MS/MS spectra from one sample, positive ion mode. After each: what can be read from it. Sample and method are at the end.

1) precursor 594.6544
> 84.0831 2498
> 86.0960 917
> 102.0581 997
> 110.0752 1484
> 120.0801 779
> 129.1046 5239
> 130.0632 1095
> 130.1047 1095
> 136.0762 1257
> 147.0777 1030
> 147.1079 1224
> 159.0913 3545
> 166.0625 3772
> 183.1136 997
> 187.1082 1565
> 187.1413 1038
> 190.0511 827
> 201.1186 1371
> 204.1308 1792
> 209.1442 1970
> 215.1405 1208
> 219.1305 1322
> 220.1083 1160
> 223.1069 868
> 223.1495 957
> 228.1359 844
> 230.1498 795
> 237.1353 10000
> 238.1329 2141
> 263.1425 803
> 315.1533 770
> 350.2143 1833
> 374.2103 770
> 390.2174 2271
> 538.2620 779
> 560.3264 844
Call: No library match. Formula: undetermined. By mass alone: 86.0960 C5H12N+. Observed at 225 s.

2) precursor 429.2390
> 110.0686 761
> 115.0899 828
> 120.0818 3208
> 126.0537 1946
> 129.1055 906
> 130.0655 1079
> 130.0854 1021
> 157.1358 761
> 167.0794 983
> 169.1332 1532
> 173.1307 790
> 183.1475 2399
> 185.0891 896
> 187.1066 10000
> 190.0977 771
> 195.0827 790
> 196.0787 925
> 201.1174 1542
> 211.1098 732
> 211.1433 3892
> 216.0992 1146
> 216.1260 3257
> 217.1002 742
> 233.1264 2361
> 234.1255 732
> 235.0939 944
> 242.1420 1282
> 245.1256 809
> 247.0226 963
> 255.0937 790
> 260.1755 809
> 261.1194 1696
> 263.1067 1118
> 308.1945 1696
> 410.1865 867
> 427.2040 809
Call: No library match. Formula: undetermined. By mass alone: 130.0655 C9H8N+, 120.0818 C8H10N+. Possible markers: 120.0818 (phenylalanine immonium). Observed at 225 s.

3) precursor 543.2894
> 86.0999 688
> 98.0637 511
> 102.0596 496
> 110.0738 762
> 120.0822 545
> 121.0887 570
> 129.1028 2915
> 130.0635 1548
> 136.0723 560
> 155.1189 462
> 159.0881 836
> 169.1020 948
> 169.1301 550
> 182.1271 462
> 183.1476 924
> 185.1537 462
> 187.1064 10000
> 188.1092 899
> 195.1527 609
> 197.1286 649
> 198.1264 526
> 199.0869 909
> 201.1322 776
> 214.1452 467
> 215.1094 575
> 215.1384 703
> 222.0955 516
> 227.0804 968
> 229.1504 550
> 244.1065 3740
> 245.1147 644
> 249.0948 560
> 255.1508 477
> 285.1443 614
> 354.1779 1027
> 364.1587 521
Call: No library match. Formula: undetermined. By mass alone: 169.1020 C13H13+, 120.0822 C8H10N+. Observed at 226 s.

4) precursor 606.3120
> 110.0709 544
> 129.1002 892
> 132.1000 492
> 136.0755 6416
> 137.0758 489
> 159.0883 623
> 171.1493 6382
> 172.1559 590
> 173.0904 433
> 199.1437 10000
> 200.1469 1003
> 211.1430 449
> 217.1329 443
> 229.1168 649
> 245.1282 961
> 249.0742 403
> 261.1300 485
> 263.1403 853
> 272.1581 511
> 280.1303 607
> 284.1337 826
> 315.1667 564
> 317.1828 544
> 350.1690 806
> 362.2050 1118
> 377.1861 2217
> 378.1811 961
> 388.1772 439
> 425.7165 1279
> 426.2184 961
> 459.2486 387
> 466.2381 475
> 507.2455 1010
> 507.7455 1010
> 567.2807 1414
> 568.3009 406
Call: Ion formula probably C29H44N5O9+. This scan alone may not settle the call. Confidence 0.72. Observed at 226 s.
Peaks: 110.0709 C5H8N3+ | 136.0755 C8H10NO+ | 159.0883 C5H11N4O2+ | 171.1493 C9H19N2O+ | 172.1559 C7H18N5+ | 199.1437 C10H19N2O2+ | 245.1282 C14H17N2O2+ | 263.1403 C14H19N2O3+ | 272.1581 C7H22N5O6+ | 280.1303 C13H18N3O4+ | 284.1337 C10H22NO8+ | 317.1828 C13H25N4O5+ | 350.1690 C12H24N5O7+ | 362.2050 C14H28N5O6+ | 377.1861 C20H27NO6+• | 388.1772 C21H26NO6+ | 466.2381 C26H32N3O5+ | 507.2455 C24H35N4O8+ | 568.3009 C26H42N5O9+

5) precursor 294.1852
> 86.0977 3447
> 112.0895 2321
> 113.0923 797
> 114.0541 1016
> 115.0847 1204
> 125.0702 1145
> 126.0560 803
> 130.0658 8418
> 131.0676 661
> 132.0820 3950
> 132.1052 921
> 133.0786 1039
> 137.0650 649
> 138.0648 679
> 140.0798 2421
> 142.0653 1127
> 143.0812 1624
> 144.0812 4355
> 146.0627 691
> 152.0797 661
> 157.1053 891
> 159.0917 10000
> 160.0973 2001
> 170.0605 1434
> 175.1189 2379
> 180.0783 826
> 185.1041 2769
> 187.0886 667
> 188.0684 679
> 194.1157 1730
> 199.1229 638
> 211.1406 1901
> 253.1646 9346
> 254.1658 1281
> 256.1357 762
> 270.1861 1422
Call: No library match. Formula: undetermined. By mass alone: 144.0812 C10H10N+, 142.0653 C10H8N+, 132.0820 C9H10N+, 130.0658 C9H8N+, 86.0977 C5H12N+. Possible markers: 130.0658 (indole methylene), 86.0977 (leucine or isoleucine immonium). Observed at 228 s.

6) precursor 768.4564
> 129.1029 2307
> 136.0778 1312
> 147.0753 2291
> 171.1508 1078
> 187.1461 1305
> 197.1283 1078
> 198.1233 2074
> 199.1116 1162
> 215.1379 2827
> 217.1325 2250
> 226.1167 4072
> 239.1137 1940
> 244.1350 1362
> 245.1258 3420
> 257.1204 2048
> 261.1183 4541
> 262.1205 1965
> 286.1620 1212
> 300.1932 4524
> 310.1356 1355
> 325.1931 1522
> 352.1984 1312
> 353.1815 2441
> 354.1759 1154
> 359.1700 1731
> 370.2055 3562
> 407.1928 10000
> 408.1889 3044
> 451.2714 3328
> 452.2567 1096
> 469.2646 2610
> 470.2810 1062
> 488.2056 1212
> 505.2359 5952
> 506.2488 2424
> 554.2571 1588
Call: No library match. Formula: undetermined. By mass alone: 171.1508 C9H19N2O+. Observed at 228 s.

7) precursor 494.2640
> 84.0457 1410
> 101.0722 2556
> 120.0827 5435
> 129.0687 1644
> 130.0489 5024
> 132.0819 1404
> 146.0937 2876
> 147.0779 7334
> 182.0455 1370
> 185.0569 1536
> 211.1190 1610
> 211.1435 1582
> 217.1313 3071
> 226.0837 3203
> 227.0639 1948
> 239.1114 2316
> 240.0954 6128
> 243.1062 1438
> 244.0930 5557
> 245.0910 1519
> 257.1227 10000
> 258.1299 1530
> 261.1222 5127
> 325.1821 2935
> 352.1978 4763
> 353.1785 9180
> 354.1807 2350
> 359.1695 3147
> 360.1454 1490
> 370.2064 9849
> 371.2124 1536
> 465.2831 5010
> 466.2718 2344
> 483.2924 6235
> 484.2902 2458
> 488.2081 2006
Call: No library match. Formula: undetermined. Neutral losses: CO to 466.2718. By mass alone: 132.0819 C9H10N+, 101.0722 C4H9N2O+, 84.0457 C4H6NO+. Observed at 229 s.

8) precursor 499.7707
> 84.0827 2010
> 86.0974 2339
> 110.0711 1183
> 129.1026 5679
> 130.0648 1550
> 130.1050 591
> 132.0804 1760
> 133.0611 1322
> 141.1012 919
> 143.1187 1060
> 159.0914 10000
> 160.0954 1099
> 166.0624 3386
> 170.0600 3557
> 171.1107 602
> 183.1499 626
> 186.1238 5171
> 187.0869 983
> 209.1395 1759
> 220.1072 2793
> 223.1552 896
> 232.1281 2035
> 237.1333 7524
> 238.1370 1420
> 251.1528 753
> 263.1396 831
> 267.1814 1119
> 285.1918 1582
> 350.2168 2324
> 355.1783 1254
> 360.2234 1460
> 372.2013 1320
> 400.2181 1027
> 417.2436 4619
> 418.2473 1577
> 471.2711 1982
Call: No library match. Formula: undetermined. By mass alone: 143.1187 C7H15N2O+, 132.0804 C9H10N+, 130.0648 C9H8N+, 110.0711 C5H8N3+, 86.0974 C5H12N+. Possible markers: 130.0648 (indole methylene), 86.0974 (leucine or isoleucine immonium). Observed at 230 s.

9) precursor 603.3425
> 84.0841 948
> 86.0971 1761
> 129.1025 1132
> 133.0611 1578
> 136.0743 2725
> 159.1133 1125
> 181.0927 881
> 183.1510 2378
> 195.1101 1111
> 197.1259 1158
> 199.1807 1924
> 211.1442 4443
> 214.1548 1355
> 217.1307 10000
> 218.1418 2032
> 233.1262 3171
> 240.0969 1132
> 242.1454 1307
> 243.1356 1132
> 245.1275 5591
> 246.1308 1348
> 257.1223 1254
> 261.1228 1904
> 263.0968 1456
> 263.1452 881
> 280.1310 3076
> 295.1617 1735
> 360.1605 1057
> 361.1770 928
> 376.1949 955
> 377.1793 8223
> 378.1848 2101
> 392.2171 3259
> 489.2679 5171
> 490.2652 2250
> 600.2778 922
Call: C30H47N6O7+; most likely C30H46N6O7 as [M+H]+. No structure assigned. This scan alone may not settle the call. Confidence 0.85. Observed at 231 s.
Peaks: 86.0971 C5H12N+ | 129.1025 C6H13N2O+ | 133.0611 C4H9N2O3+ | 159.1133 C7H15N2O2+ | 181.0927 C4H13N4O4+ | 195.1101 C5H15N4O4+ | 197.1259 C5H17N4O4+ | 199.1807 C11H23N2O+ | 211.1442 C11H19N2O2+ | 214.1548 C10H20N3O2+ | 217.1307 C8H17N4O3+ | 242.1454 C6H20N5O5+ | 280.1310 C13H18N3O4+ | 295.1617 C10H23N4O6+ | 361.1770 C19H25N2O5+ | 377.1793 C13H25N6O7+ | 490.2652 C24H36N5O6+

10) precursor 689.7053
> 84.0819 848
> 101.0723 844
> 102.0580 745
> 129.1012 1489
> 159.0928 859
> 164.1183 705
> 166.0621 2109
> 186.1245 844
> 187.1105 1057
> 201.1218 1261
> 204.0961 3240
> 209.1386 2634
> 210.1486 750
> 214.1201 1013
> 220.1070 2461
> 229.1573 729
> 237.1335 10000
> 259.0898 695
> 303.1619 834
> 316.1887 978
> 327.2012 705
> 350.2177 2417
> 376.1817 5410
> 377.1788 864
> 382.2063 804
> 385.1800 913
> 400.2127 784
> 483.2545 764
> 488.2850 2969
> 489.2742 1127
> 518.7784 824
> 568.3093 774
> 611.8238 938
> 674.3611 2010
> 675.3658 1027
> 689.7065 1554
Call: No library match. Formula: undetermined. By mass alone: 164.1183 C9H14N3+, 101.0723 C4H9N2O+, 84.0819 C5H10N+. Observed at 233 s.

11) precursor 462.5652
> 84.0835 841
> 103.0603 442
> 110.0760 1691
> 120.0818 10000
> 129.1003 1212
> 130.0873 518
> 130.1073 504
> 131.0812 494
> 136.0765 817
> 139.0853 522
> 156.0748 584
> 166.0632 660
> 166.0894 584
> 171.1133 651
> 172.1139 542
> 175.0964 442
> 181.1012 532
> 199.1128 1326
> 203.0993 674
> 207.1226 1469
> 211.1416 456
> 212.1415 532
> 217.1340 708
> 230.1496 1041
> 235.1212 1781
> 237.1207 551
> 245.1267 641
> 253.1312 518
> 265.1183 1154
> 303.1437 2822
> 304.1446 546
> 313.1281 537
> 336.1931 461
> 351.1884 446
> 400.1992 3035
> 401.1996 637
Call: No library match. Formula: undetermined. By mass alone: 136.0765 C8H10NO+, 130.0873 C6H12NO2+, 120.0818 C8H10N+. Possible markers: 120.0818 (phenylalanine immonium). Observed at 233 s.

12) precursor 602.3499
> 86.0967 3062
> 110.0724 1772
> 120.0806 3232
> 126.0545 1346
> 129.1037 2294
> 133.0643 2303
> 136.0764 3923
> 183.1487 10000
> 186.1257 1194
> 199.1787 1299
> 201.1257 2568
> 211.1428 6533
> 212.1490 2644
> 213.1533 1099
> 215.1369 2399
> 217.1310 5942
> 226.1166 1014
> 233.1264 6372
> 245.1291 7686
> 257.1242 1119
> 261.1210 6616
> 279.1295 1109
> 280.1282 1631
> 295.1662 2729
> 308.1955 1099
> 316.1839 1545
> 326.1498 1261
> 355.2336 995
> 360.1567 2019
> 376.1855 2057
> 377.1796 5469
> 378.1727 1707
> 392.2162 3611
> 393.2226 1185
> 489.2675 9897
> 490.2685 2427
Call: Ion formula probably C31H48N5O7+. Confidence 0.54. Observed at 234 s.
Peaks: 86.0967 C5H12N+ | 110.0724 C5H8N3+ | 120.0806 C8H10N+ | 126.0545 C6H8NO2+ | 129.1037 C6H13N2O+ | 133.0643 C9H9O+ | 136.0764 C8H10NO+ | 201.1257 C12H15N3+• | 211.1428 C9H17N5O+• | 217.1310 C8H17N4O3+ | 245.1291 C14H17N2O2+ | 257.1242 C10H17N4O4+ | 261.1210 C9H17N4O5+ | 279.1295 C9H19N4O6+ | 280.1282 C13H18N3O4+ | 295.1662 C15H23N2O4+ | 326.1498 C18H20N3O3+ | 355.2336 C17H31N4O4+ | 360.1567 C18H22N3O5+ | 392.2162 C15H30N5O7+

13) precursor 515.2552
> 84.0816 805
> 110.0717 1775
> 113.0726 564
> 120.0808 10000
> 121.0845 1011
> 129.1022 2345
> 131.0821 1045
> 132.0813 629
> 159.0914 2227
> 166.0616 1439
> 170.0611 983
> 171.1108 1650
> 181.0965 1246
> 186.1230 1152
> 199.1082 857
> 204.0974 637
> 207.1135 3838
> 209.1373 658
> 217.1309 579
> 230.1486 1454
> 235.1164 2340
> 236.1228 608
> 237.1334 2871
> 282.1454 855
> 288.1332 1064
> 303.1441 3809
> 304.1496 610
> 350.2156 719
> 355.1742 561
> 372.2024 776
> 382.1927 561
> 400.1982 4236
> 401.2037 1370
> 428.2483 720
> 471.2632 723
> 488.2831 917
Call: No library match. Formula: undetermined. By mass alone: 132.0813 C9H10N+, 120.0808 C8H10N+, 84.0816 C5H10N+. Possible markers: 120.0808 (phenylalanine immonium). Observed at 234 s.

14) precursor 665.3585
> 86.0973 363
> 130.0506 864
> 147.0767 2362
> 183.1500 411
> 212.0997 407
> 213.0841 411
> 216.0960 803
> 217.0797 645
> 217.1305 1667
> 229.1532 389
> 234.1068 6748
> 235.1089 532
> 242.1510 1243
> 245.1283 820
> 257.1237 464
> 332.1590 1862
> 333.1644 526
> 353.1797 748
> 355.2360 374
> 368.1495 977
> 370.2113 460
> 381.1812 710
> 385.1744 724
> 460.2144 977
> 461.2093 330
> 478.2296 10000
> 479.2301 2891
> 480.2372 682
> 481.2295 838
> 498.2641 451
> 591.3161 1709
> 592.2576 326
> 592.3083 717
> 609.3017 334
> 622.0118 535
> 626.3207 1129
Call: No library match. Formula: undetermined. By mass alone: 147.0767 C5H11N2O3+, 130.0506 C5H8NO3+. Observed at 236 s.

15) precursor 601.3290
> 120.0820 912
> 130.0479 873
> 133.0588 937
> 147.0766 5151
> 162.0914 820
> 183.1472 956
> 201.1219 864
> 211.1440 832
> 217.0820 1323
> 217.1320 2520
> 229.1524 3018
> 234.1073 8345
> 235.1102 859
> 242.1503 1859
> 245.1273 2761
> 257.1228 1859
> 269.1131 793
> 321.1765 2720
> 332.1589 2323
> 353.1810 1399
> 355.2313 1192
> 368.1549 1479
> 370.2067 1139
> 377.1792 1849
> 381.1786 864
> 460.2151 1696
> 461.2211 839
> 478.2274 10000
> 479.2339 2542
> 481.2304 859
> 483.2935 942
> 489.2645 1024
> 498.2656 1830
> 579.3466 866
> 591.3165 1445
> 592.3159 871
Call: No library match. Formula: undetermined. By mass alone: 147.0766 C5H11N2O3+, 120.0820 C8H10N+. Observed at 237 s.

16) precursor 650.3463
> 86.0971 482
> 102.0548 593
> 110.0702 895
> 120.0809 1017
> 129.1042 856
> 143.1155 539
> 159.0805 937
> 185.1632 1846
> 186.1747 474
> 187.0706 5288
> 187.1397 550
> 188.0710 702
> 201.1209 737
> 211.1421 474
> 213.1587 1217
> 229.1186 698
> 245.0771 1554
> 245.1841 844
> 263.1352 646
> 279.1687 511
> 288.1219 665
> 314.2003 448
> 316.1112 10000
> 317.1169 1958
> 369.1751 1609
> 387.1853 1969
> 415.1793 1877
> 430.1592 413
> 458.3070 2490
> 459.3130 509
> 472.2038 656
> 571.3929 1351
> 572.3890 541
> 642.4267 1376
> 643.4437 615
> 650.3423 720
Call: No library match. Formula: undetermined. By mass alone: 120.0809 C8H10N+, 102.0548 C4H8NO2+. Observed at 239 s.

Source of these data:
Source: Mus musculus
Mass spectrometer: maXis 4G
Sample: extract: methanol-water (7:3); material: stomach; treatment: vehicle
Project: Bile acids gavage experiment
Repository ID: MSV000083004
